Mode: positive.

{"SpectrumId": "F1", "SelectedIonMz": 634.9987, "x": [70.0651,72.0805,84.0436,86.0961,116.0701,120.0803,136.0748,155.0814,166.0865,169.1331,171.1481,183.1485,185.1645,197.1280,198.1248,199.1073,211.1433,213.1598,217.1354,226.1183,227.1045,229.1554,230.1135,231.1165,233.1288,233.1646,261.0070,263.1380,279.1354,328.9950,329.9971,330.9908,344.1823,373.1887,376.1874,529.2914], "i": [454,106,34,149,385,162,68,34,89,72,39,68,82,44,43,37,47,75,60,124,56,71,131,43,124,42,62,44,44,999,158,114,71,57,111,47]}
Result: Small ions: 120.0803 C8H10N+, 116.0701 C5H10NO2+, 86.0961 C5H12N+, 72.0805 C4H10N+, 70.0651 C4H8N+. Often a marker: 120.0803 (phenylalanine immonium), 70.0651 (proline immonium); isomers are possible. Elutes at 7.5 min.

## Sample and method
Source: Burkholderia
Instrument: impact
Preparation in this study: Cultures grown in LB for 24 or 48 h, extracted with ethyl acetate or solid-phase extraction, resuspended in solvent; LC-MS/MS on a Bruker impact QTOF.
Extract: solid-phase extraction
Medium: LB
Time: 24 h
Strain: Burkholderia cenocepacia J2315
Treatment: untreated control
Data set: Burkholderia trimethoprim LB
